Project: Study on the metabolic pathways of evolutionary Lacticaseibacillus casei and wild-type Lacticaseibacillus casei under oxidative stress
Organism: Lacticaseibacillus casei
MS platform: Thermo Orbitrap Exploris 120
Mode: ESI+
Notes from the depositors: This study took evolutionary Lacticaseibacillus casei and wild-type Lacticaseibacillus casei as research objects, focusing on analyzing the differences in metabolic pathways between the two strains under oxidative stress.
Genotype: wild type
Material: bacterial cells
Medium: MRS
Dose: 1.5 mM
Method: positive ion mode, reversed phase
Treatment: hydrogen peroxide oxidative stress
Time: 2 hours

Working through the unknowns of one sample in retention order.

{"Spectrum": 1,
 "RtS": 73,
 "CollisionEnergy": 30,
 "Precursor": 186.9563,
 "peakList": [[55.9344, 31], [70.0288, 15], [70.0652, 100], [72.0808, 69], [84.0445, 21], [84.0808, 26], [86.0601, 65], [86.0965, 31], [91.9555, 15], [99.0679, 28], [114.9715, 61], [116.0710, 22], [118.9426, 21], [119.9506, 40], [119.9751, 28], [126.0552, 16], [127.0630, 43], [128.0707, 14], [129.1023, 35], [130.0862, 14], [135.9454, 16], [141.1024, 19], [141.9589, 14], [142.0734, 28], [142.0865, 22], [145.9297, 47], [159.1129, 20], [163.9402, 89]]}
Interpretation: Probably not a sample metabolite as such: iron adduct ion, FeC4H5NO4+.

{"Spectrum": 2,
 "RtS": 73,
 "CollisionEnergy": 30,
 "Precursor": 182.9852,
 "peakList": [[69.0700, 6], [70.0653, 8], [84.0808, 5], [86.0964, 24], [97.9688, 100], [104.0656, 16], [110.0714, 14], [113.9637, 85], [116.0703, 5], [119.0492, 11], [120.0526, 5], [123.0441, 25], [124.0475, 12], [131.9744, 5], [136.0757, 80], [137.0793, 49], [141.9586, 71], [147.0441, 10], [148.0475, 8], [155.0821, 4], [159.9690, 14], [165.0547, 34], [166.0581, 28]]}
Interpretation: Unassigned.

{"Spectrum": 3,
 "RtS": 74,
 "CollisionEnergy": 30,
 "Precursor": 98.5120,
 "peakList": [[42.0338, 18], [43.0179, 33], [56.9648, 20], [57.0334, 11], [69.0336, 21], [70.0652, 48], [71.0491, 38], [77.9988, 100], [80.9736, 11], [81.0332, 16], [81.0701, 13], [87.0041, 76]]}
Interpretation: Not annotated.

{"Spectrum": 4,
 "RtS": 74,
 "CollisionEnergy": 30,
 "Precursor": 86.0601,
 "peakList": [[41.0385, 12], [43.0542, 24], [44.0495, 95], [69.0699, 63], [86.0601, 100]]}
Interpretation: Likely formula C4H7NO ([M+H]+, ion C4H8NO+). The spectrum may be mixed.
Structure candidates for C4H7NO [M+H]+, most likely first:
10% pyrrolidin-3-one, O=C1CCNC1
3% 2-methylazetidin-3-one, CC1NCC1=O
87% none of these
Peak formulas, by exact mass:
m/z 41.0385 C3H5+ (CH3NO lost)
m/z 43.0542 C3H7+ (HNCO lost)
m/z 44.0495 C2H6N+ (C2H2O lost)
m/z 86.0601 C4H8NO+ (precursor)

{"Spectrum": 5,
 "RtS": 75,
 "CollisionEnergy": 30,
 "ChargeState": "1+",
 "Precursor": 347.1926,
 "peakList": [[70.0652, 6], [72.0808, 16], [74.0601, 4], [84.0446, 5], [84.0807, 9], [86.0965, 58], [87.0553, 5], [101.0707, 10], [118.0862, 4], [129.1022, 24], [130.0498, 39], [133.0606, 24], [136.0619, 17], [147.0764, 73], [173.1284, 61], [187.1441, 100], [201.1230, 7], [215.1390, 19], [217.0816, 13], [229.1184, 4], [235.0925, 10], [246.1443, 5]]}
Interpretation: Likely formula C14H26N4O6 ([M+H]+, ion C14H27N4O6+). Class: Polypeptides.
Structure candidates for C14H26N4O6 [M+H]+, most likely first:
8% Leu-Ser-Gln, CC(C)CC(N)C(=O)NC(CO)C(=O)NC(CCC(N)=O)C(=O)O
6% Ser-Leu-Gln, CC(C)CC(NC(=O)C(N)CO)C(=O)NC(CCC(N)=O)C(=O)O
86% none of these
Peak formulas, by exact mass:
m/z 70.0652 C4H8N+
m/z 72.0808 C4H10N+
m/z 74.0601 C3H8NO+
m/z 84.0446 C4H6NO+
m/z 84.0807 C5H10N+
m/z 86.0965 C5H12N+
m/z 87.0553 C3H7N2O+
m/z 101.0707 C4H9N2O+
m/z 118.0862 C5H12NO2+
m/z 129.1022 C6H13N2O+
m/z 130.0498 C5H8NO3+
m/z 133.0606 C4H9N2O3+
m/z 147.0764 C5H11N2O3+
m/z 173.1284 C8H17N2O2+
m/z 187.1441 C9H19N2O2+
m/z 201.1230 C9H17N2O3+
m/z 215.1390 C10H19N2O3+
m/z 217.0816 C8H13N2O5+
m/z 229.1184 C10H17N2O4+
m/z 235.0925 C8H15N2O6+
m/z 246.1443 C10H20N3O4+

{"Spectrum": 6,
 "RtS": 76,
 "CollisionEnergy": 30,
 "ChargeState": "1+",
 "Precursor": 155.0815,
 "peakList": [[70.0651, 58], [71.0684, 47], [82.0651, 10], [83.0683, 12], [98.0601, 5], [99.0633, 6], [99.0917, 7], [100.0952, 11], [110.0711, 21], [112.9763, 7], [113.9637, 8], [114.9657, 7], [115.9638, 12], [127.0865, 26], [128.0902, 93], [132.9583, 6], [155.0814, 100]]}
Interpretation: Composition C7H11N2O2+; not identified further. Possibly formed in the source. Some main peaks are unassigned, so the spectrum may be mixed.

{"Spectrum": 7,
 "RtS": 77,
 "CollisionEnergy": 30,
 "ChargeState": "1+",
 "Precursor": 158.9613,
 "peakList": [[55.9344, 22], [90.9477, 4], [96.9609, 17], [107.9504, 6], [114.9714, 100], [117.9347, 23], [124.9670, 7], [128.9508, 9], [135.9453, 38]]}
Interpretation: Reads as inorganic or metal-containing ion.

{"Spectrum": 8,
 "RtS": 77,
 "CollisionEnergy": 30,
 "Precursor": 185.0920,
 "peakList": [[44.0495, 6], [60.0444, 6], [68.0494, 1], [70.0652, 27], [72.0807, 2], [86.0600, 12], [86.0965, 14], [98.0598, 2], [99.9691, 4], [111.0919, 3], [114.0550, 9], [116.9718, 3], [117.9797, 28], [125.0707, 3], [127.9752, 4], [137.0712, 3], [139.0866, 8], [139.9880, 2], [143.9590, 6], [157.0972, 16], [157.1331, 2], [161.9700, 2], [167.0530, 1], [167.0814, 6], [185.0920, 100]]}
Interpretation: Likely formula C8H12N2O3 ([M+H]+, ion C8H13N2O3+).
Structure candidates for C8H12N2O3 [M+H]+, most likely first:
26% S,R,R-cyclo(Ala, OHPro), CC1N=C(O)C2CC(O)CN2C1=O
6% O=C1NC(CO)C(=O)N2CCCC12
68% none of these
Peak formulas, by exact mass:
m/z 44.0495 C2H6N+
m/z 60.0444 C2H6NO+
m/z 68.0494 C4H6N+
m/z 70.0652 C4H8N+
m/z 72.0807 C4H10N+
m/z 86.0600 C4H8NO+ (C4H5NO2 lost)
m/z 86.0965 C5H12N+ (C3HNO3 lost)
m/z 98.0598 C5H8NO+ (C3H5NO2 lost)
m/z 111.0919 C6H11N2+ (C2H2O3 lost)
m/z 114.0550 C5H8NO2+ (C3H5NO lost)
m/z 125.0707 C6H9N2O+ (C2H4O2 lost)
m/z 137.0712 C7H9N2O+ (CH4O2 lost)
m/z 139.0866 C7H11N2O+ (CH2O2 lost)
m/z 157.0972 C7H13N2O2+ (CO lost)
m/z 167.0814 C8H11N2O2+ (H2O lost)
m/z 185.0920 C8H13N2O3+ (precursor)

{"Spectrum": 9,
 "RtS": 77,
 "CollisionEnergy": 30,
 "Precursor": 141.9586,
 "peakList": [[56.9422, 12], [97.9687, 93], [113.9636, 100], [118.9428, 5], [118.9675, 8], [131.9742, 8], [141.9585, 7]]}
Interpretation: Reads as inorganic or metal-containing ion.

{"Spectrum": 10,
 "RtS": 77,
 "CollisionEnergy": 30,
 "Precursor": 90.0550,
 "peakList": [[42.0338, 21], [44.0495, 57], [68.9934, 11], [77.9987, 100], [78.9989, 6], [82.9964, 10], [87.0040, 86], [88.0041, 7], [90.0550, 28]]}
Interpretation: Likely formula C3H7NO2 ([M+H]+, ion C3H8NO2+). Some main peaks are unassigned, so the spectrum may be mixed. The spectrum may be mixed.

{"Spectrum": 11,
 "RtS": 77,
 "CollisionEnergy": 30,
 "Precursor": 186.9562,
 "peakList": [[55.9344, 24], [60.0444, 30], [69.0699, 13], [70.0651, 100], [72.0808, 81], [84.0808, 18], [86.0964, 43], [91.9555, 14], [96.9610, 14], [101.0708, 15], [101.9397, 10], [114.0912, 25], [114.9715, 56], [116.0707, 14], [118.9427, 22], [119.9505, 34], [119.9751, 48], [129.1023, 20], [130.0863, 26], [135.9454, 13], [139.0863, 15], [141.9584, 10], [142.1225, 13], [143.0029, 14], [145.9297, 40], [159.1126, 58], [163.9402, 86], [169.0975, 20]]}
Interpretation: Probably not a sample metabolite as such: iron adduct ion, FeC4H5NO4+. The spectrum may be mixed.

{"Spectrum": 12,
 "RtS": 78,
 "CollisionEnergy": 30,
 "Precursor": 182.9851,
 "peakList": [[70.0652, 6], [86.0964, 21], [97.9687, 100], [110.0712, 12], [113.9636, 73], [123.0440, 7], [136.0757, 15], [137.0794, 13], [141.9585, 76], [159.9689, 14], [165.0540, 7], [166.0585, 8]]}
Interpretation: Reads as inorganic or metal-containing ion.

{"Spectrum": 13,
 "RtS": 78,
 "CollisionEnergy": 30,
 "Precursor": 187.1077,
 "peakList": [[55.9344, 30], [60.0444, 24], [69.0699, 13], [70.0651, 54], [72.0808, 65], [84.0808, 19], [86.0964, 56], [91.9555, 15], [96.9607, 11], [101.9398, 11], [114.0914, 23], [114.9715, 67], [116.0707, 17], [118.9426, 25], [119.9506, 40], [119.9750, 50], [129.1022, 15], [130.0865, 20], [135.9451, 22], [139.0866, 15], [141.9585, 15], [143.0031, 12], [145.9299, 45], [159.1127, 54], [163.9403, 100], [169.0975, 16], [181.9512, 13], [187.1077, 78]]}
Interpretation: Composition C8H15N2O3+; not identified further. A better scan would help confirm this. The spectrum may be mixed.

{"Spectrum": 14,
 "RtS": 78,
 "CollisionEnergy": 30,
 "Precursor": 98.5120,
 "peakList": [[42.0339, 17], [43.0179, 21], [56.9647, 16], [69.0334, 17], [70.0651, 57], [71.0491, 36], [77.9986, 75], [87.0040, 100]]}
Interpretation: No annotation.

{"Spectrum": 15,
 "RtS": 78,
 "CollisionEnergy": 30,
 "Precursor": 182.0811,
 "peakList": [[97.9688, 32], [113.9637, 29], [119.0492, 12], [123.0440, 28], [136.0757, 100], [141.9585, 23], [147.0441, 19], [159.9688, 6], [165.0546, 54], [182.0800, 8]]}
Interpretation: Losses from the precursor: NH3 to 165.0546, H2O + NH3 to 147.0441, CH2O2 to 136.0757. Small ions: 136.0757 C8H10NO+, 123.0440 C7H7O2+. Possible markers: 136.0757 (tyrosine immonium).

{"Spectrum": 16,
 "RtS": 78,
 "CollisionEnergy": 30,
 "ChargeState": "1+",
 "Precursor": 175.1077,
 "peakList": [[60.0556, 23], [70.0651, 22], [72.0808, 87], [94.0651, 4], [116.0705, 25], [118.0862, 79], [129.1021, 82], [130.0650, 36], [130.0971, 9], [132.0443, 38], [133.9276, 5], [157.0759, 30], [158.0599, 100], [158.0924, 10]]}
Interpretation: Tentatively Gly-Val, CC(C)C(NC(=O)CN)C(=O)O or a related isomer (C7H14N2O3, [M+H]+). Class: Carboxylic acids and derivatives.
Structure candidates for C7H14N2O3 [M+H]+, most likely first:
54% Gly-Val, CC(C)C(NC(=O)CN)C(=O)O
46% none of these
Peak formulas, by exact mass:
m/z 70.0651 C4H8N+
m/z 72.0808 C4H10N+
m/z 94.0651 C6H8N+ (CH7NO3 lost)
m/z 116.0705 C5H10NO2+ (C2H5NO lost)
m/z 118.0862 C5H12NO2+ (C2H3NO lost)
m/z 129.1021 C6H13N2O+ (CH2O2 lost)

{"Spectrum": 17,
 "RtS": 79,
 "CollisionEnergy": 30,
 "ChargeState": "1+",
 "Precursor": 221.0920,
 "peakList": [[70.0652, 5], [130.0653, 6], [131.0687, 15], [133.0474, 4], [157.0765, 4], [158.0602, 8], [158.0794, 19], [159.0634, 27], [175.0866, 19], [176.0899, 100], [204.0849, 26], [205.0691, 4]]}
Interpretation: Tentative composition C11H13N2O3+. Some main peaks are unassigned, so the spectrum may be mixed.

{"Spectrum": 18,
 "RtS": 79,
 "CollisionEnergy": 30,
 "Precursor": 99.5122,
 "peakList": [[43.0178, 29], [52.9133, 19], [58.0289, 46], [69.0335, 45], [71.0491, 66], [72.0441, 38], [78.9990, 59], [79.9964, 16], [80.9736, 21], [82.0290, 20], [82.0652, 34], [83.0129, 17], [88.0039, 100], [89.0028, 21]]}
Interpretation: Not annotated. The spectrum may be mixed.

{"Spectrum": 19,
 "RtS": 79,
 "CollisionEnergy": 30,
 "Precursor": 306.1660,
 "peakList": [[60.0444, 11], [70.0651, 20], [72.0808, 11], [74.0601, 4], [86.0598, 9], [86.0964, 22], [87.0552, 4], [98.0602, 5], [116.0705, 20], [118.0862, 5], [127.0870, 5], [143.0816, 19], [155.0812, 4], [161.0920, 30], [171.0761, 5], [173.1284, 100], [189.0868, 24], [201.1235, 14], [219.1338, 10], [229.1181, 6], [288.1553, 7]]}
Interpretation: Tentatively Ser-Thr-Val, CC(C)C(NC(=O)C(NC(=O)C(N)CO)C(C)O)C(=O)O or a related isomer (C12H23N3O6, [M+H]+).
Structure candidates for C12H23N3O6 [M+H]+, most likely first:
36% Ser-Thr-Val, CC(C)C(NC(=O)C(NC(=O)C(N)CO)C(C)O)C(=O)O
64% none of these
Peak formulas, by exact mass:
m/z 60.0444 C2H6NO+
m/z 70.0651 C4H8N+
m/z 72.0808 C4H10N+
m/z 74.0601 C3H8NO+
m/z 86.0598 C4H8NO+
m/z 86.0964 C5H12N+
m/z 87.0552 C3H7N2O+
m/z 98.0602 C5H8NO+
m/z 116.0705 C5H10NO2+
m/z 118.0862 C5H12NO2+
m/z 127.0870 C6H11N2O+
m/z 143.0816 C6H11N2O2+
m/z 155.0812 C7H11N2O2+
m/z 161.0920 C6H13N2O3+
m/z 171.0761 C7H11N2O3+
m/z 173.1284 C8H17N2O2+
m/z 189.0868 C7H13N2O4+
m/z 201.1235 C9H17N2O3+
m/z 219.1338 C9H19N2O4+ (C3H5NO2 lost)
m/z 229.1181 C10H17N2O4+ (C2H7NO2 lost)
m/z 288.1553 C12H22N3O5+ (H2O lost)
